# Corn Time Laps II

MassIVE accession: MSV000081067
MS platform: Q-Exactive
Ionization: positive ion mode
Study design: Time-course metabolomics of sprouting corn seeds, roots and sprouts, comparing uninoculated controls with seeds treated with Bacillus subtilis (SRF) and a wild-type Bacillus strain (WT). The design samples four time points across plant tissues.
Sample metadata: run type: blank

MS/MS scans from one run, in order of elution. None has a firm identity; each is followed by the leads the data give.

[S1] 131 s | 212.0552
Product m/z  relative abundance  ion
195.0913  0.03
194.0448  0.72  C9H8NO4+ (loss of H2O)
166.0500  1.00  C8H8NO3+ (loss of CH2O2)
151.0264  0.07
149.0472  0.04
141.0547  0.03
138.0551  0.14  C7H8NO2+ (loss of C2H2O3)
123.0440  0.14  C7H7O2+ (loss of C2H3NO3)
122.0600  0.10  C7H8NO+ (loss of C2H2O4)
119.0602  0.07
110.0601  0.32  C6H8NO+ (loss of C3H2O4)
95.0492  0.19  C6H7O+ (loss of C3H3NO4)
95.0365  0.03
94.0654  0.05  C6H8N+ (loss of C3H2O5)
Interpretation: Likely DIMBOA, COc1ccc2c(c1)OC(O)C(=O)N2O (C9H9NO5, [M+H]+). Class: Benzoxazines. Estimated probability 0.80.
Candidates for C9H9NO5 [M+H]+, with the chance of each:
  DIMBOA, COc1ccc2c(c1)OC(O)C(=O)N2O: 0.80
  not listed: 0.20

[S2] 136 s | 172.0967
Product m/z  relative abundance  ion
172.0969  0.30  C8H14NO3+ precursor
148.9771  0.22
130.9664  0.12
125.9609  0.04
109.1009  0.03
107.9501  0.04
101.0598  0.03
89.9399  0.03
87.0441  1.00  C4H7O2+ (loss of C4H7NO)
86.0600  0.04
Interpretation: The ion is C8H14NO3+. A better scan would help confirm this. Estimated probability 0.97.

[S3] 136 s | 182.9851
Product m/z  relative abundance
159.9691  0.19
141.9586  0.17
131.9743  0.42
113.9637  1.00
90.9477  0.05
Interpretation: Reads as inorganic or metal-containing ion. Estimated probability 0.80.

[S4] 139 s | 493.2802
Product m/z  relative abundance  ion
493.2796  1.00  C28H37N4O4+ precursor
464.2589  0.04
450.2371  0.06  C26H32N3O4+ (loss of C2H5N)
351.6594  0.03
284.2045  0.04
265.0858  0.24  C17H13O3+
251.0693  0.06  C16H11O3+
229.2017  0.04  C11H25N4O+
155.1178  0.20  C8H15N2O+
112.1113  0.04  C7H14N+
100.0754  0.04  C5H10NO+
98.0964  0.06  C6H12N+
84.0817  0.03  C5H10N+
Interpretation: Tentatively O=C1C2c3cc(ccc3OC2c2ccc(O)cc2)C2CC(O)=NCCCN1CCCCNCCCN2 or a related isomer (C28H36N4O4, [M+H]+). Estimated probability 0.51.
Candidates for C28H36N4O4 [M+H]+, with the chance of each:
  O=C1C2c3cc(ccc3OC2c2ccc(O)cc2)C2CC(O)=NCCCN1CCCCNCCCN2: 0.35
  O=C1CC2NCCCNCCCCN(CCCN1)C(=O)C=Cc1ccc(O)c(c1)Oc1ccc2cc1: 0.12
  O=C1CC2NCCCNCCCCN(CCCN1)C(=O)C1c3c(cccc32)OC1c1ccc(O)cc1: 0.11
  O=C1CC2NCCCCNCCCN(CCCN1)C(=O)C1c3cc2ccc3OC1c1ccc(O)cc1: 0.06
  not listed: 0.36

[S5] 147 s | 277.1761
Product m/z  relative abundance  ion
205.9971  0.05
172.0967  1.00  C8H14NO3+ (loss of C4H11NO2)
158.0814  0.16  C7H12NO3+ (loss of C5H13NO2)
154.1284  0.04
123.1167  0.05  C9H15+ (loss of C3H10N2O5)
87.0441  0.65  C4H7O2+ (loss of C8H18N2O3)
Interpretation: Best ion formula, uncertain: C12H25N2O5+. Estimated probability 0.90.

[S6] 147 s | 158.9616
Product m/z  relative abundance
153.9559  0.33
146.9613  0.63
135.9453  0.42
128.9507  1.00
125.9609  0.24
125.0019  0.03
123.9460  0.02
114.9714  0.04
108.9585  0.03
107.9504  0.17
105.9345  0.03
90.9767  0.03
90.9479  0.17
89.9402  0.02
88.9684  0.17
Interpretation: Reads as inorganic or metal-containing ion. Estimated probability 0.80.

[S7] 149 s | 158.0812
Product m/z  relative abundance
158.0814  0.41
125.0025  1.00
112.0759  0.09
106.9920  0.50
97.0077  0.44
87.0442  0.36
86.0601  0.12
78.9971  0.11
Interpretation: Best ion formula, uncertain: C7H12NO3+. Some main peaks are unassigned, so the spectrum may be mixed.

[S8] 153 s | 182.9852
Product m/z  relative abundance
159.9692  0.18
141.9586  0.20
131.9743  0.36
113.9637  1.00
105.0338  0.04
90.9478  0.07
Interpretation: Reads as inorganic or metal-containing ion. Estimated probability 0.80.

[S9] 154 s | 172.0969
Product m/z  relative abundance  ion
172.0970  0.28  C8H14NO3+ precursor
165.0421  0.07
148.9769  0.18
130.9660  0.09
125.9610  0.05
107.9505  0.04
89.9399  0.02
87.0441  1.00  C4H7O2+ (loss of C4H7NO)
86.0601  0.04
Interpretation: Best ion formula, uncertain: C8H14NO3+. Possibly formed in the source. Estimated probability 0.79.

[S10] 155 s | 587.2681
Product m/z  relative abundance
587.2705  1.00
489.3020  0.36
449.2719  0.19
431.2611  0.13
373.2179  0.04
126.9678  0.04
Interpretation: Formula candidates: C27H48NaO8S2+ 0.41. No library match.

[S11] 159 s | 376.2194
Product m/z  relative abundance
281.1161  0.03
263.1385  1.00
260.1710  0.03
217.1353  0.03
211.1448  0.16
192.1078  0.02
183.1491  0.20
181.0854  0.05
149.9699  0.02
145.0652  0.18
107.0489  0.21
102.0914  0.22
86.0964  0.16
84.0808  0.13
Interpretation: Fragments with one fitting formula: 86.0964 C5H12N+, 84.0808 C5H10N+. No confident formula. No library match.

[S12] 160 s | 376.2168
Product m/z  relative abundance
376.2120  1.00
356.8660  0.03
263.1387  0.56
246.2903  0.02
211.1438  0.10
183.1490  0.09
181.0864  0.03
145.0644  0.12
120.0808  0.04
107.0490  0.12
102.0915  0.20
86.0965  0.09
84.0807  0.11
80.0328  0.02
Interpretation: Fragments with one fitting formula: 120.0808 C8H10N+, 86.0965 C5H12N+, 84.0807 C5H10N+. No confident formula. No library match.

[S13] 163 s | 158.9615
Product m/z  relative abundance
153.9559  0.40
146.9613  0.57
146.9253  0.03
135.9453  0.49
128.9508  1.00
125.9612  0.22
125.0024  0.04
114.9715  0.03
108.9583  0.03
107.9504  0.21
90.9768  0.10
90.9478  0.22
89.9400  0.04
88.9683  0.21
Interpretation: Reads as inorganic or metal-containing ion. Estimated probability 0.80.

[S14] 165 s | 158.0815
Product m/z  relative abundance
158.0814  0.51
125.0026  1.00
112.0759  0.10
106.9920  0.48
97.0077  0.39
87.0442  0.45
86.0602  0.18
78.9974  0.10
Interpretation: Best ion formula, uncertain: C7H12NO3+. Some main peaks are unassigned, so the spectrum may be mixed.

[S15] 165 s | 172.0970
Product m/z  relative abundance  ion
172.0968  0.28  C8H14NO3+ precursor
148.9772  0.20
130.9666  0.09
125.9611  0.04
107.9504  0.04
101.0598  0.05  C5H9O2+ (loss of C3H5NO)
89.9398  0.02
87.0442  1.00  C4H7O2+ (loss of C4H7NO)
86.0601  0.02
Interpretation: Best ion formula, uncertain: C8H14NO3+. Possibly formed in the source. Estimated probability 0.77.
